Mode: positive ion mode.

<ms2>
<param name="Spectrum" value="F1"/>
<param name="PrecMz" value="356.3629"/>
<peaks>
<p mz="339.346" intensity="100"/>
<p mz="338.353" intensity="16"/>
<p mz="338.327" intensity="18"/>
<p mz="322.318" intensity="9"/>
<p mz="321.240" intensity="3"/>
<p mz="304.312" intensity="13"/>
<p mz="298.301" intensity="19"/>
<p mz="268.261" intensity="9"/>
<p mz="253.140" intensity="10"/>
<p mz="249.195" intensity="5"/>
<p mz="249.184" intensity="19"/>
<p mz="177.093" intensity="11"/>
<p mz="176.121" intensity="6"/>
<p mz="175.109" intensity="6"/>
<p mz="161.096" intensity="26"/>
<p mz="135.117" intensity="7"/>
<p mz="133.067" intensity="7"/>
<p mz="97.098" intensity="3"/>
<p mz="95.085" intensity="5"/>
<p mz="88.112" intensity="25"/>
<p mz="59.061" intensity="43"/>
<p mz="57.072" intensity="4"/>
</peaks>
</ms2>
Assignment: Mass differences fit H2O to 338.353. Fragments with one fitting formula: 135.117 C10H15+, 88.112 C5H14N+, 59.061 C2H7N2+. No formula scored well. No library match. It comes off at 220 s.

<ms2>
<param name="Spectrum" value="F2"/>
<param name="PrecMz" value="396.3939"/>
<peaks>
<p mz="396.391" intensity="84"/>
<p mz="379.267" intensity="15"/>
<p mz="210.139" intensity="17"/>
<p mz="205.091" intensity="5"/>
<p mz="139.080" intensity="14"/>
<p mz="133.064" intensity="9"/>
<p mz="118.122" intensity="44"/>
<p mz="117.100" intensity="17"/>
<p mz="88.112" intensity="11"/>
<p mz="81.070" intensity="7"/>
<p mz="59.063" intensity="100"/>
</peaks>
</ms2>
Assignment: Fragments with one fitting formula: 118.122 C6H16NO+, 88.112 C5H14N+, 81.070 C6H9+. No formula scored well. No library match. It comes off at 204 s.

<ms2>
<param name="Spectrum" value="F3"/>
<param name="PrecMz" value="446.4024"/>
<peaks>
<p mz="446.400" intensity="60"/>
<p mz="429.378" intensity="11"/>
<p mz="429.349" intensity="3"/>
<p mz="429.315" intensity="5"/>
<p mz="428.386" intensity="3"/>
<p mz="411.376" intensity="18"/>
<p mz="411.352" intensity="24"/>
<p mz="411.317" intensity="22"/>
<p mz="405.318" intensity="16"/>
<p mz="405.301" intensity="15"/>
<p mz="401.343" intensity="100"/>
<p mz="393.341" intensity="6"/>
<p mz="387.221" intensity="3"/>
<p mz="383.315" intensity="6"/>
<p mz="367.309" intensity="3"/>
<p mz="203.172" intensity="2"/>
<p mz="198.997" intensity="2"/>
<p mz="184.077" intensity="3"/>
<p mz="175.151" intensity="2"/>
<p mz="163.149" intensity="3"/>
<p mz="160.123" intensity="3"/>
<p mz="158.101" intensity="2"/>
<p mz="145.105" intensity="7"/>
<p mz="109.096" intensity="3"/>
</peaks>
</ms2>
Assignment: Mass differences fit NH3 to 429.378, C2H7N to 401.343. Candidate ion formulas, none certain: C26H56NO2S+, score 0.10. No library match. It comes off at 221 s.

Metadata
Species: Homo sapiens
This injection: material: cells; dose: 200 uM; time: 24 hours; medium: delipidated serum DMEM; method: positive mode QTOF; genotype: LOC antisense knockdown; strain: HuH-7_Lok; treatment: BSA-oleic acid
Study: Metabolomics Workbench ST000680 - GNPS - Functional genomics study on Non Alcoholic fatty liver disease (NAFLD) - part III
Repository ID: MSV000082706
